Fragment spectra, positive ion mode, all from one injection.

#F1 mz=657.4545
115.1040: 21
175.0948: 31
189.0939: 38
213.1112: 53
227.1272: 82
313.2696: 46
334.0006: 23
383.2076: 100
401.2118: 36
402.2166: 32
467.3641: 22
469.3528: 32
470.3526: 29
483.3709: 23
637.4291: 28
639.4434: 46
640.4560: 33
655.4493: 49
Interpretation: Best ion formula, uncertain: C36H65O10+. This scan alone may not settle the call. Eluted at 8.1 min.

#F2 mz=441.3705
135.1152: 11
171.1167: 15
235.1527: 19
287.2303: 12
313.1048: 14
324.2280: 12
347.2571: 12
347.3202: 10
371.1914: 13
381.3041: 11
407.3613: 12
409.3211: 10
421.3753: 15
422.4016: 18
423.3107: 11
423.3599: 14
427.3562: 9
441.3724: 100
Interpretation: Best ion formula, uncertain: C30H49O2+. This scan alone may not settle the call. Eluted at 8.1 min.

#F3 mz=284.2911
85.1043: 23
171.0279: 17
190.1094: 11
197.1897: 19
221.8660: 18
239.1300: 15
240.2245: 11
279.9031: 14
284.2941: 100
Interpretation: Best ion formula, uncertain: C18H38NO+. This scan alone may not settle the call. Eluted at 8.4 min.

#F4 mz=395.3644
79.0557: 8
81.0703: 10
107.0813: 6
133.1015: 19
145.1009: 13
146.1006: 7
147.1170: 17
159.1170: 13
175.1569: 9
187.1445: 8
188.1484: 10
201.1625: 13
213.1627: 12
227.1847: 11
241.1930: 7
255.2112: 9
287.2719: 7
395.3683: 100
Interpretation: Best ion formula, uncertain: C29H47+. This scan alone may not settle the call. (p = 0.78). Eluted at 8.4 min.
Peak formulas, by exact mass: 395.3683 C29H47+ precursor | 287.2719 C21H35+ | 255.2112 C19H27+ | 241.1930 C18H25+ | 213.1627 C16H21+ | 201.1625 C15H21+ | 159.1170 C12H15+ | 147.1170 C11H15+ | 145.1009 C11H13+ | 133.1015 C10H13+ | 81.0703 C6H9+ | 79.0557 C6H7+
Chance of each structure for C29H46 [M+H]+: CCC(C=CC(C)C1CCC2C3CC=C4CC=CCC4(C)C3CCC12C)C(C)C 0.09 | CCC(C=CC(C)C1CCC2C3C=CC45CC4CCC5(C)C3CCC12C)C(C)C 0.07 | CCC(C=CC(C)C1CCC2C3CC=C4C=CCCC4(C)C3CCC12C)C(C)C 0.06 | CC=C(CCC(C)C1CCC2C3CC=C4C=CCCC4(C)C3CCC12C)C(C)C 0.03 | something else 0.75

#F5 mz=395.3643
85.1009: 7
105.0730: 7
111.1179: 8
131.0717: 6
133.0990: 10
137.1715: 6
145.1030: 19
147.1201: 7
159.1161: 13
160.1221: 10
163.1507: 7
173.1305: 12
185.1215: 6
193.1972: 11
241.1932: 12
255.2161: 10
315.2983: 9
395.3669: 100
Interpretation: Best ion formula, uncertain: C29H47+. This scan alone may not settle the call. Eluted at 8.4 min.

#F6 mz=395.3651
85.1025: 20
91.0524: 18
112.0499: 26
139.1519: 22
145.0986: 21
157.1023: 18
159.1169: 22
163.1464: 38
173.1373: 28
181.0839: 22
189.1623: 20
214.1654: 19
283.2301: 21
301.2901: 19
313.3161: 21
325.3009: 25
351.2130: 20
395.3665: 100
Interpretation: Best ion formula, uncertain: C29H47+. This scan alone may not settle the call. Eluted at 8.5 min.

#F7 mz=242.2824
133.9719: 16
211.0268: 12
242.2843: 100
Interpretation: Best ion formula, uncertain: C16H36N+. This scan alone may not settle the call. Eluted at 8.6 min.

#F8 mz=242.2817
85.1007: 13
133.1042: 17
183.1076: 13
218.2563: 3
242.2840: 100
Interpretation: Best ion formula, uncertain: C16H36N+. Eluted at 8.7 min.

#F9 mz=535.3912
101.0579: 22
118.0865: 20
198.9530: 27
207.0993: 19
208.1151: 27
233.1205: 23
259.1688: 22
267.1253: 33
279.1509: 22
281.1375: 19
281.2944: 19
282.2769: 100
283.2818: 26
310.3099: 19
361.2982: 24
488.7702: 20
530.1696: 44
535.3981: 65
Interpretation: Small ions: 118.0865 C5H12NO2+. Eluted at 8.8 min.

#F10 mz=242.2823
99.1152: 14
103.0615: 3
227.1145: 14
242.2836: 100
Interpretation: Best ion formula, uncertain: C16H36N+. Eluted at 9.2 min.

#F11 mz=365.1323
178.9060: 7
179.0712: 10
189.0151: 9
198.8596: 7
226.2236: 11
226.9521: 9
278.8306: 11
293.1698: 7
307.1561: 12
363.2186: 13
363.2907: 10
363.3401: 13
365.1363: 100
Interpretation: Best ion formula, uncertain: C20H22NaO5+. This ion alone may not settle the call. Eluted at 9.2 min.

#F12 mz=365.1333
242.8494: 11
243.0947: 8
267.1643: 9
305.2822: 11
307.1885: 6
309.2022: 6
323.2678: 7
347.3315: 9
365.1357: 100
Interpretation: Best ion formula, uncertain: C20H22NaO5+. This ion alone may not settle the call. Eluted at 9.3 min.

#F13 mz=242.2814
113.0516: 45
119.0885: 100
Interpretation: Best ion formula, uncertain: C16H36N+. This scan alone may not settle the call. Eluted at 9.8 min.

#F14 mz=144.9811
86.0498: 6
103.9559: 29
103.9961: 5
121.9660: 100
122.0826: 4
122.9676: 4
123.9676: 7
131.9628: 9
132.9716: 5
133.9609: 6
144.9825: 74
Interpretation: Best ion formula, uncertain: C5H2N2NaS+. This scan alone may not settle the call. Some main peaks are unassigned, so the spectrum may be mixed. Eluted at 10.0 min.

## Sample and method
MS platform: maXis
Method: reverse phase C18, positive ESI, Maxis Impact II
Run type: blank
Dataset: Lululemon clothes study
Repository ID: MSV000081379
